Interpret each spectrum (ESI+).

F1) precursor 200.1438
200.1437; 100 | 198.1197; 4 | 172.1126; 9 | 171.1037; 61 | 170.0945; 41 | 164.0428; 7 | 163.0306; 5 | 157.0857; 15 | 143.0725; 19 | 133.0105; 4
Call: Tentative composition C14H18N+. The call may need more than this one scan. (p = 0.68). Retention time: 204 s.
Annotated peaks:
- 200.1437: C14H18N+ precursor
- 172.1126: C12H14N+

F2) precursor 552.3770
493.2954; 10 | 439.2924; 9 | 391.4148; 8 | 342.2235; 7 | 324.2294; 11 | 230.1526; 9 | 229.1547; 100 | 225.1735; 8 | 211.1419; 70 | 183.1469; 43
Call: Tentative composition C28H50N5O6+. (p = 0.57). Retention time: 227 s.
Structure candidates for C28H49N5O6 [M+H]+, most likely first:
- CCC(C)C(N)C(=O)N1CCCC1C(=O)NC(C(=O)N1CCCC1C(=O)NC(C(=O)O)C(C)CC)C(C)CC (in silico): 0.14
- none of these: 0.86
Annotated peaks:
- 439.2924: C22H39N4O5+
- 324.2294: C17H30N3O3+
- 229.1547: C11H21N2O3+
- 211.1419: C6H19N4O4+

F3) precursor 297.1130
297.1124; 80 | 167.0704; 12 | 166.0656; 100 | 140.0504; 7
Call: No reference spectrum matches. Formula: undetermined. Retention time: 233 s.

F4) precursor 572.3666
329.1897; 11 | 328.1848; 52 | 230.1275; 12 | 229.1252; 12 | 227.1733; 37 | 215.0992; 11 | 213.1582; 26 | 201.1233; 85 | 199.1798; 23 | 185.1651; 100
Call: Tentative composition C27H50N5O8+. (p = 0.57). Retention time: 246 s.
Structure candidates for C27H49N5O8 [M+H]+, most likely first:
- CCC(C)C(N)C(=O)NC(C(=O)NC(CC(=O)O)C(=O)NC(C(=O)NC(C(=O)O)C(C)CC)C(C)CC)C(C)C: 0.12
- CCC(C)C(NC(=O)C(CC(C)C)NC(=O)C(NC(=O)C(N)CCC(=O)O)C(C)C)C(=O)NC(C(=O)O)C(C)C: 0.06
- CC(C)CC(N)C(=O)NC(C(=O)NC(CC(=O)O)C(=O)NC(CC(C)C)C(=O)NC(CC(C)C)C(=O)O)C(C)C: 0.04
- CCC(C)C(NC(=O)C(NC(=O)C(CC(=O)O)NC(=O)C(NC(=O)C(N)CC(C)C)C(C)C)C(C)CC)C(=O)O (in silico): 0.04
- none of these: 0.74
Annotated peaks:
- 215.0992: C4H15N4O6+
- 201.1233: C9H17N2O3+
- 185.1651: C10H21N2O+

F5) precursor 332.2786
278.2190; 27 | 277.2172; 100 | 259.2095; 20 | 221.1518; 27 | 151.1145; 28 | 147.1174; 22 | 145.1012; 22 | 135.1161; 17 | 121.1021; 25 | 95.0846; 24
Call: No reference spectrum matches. Formula candidates: C18H38NO4+ (score 0.23, explains 42%). Low-mass fragments fit 121.1021 C9H13+. Retention time: 270 s.

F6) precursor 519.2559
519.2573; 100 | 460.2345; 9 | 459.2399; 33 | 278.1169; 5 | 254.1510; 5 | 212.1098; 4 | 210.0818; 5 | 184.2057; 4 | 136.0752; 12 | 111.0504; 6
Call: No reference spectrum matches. Formula: undetermined. Precursor loses C2H4O2 to 459.2399. Retention time: 274 s.

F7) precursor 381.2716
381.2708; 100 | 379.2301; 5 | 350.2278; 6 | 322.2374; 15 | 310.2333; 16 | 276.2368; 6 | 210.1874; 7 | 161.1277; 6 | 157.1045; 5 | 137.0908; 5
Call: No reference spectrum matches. Formula: undetermined. Retention time: 275 s.

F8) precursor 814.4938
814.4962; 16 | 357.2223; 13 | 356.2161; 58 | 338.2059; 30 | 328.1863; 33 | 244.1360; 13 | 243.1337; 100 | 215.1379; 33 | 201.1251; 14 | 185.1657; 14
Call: Tentative composition C38H68N7O12+. (p = 0.70). Retention time: 286 s.
Structure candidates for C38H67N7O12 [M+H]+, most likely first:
- CC(C)CC(NC(=O)C(CC(C)C)NC(=O)C(CC(=O)O)NC(=O)C(NC(=O)C(CC(C)C)NC(=O)C(CC(C)C)NC(=O)C(N)CCC(=O)O)C(C)C)C(=O)O: 0.29
- CC(C)CC(NC(=O)C(CC(=O)O)NC(=O)C(CC(C)C)NC(=O)C(NC(=O)C(CC(C)C)NC(=O)C(CC(C)C)NC(=O)C(N)CCC(=O)O)C(C)C)C(=O)O: 0.15
- CCC(C)C(NC(=O)C(CC(=O)O)NC(=O)C(N)CC(C)C)C(=O)NC(CC(C)C)C(=O)NC(CC(C)C)C(=O)NC(CCC(=O)O)C(=O)NC(C(=O)O)C(C)C: 0.11
- CC(C)CC(N)C(=O)NC(CC(C)C)C(=O)NC(CC(=O)O)C(=O)NC(C(=O)NC(CC(C)C)C(=O)NC(CC(C)C)C(=O)NC(CCC(=O)O)C(=O)O)C(C)C: 0.09
- none of these: 0.36
Annotated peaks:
- 814.4962: C38H68N7O12+ precursor
- 243.1337: C11H19N2O4+
- 201.1251: C9H17N2O3+
- 185.1657: C10H21N2O+

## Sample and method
Source: Bacillus subtilis
Mass spectrometer: maXis
Strain: EA-CB0015
Run type: standard
Dataset: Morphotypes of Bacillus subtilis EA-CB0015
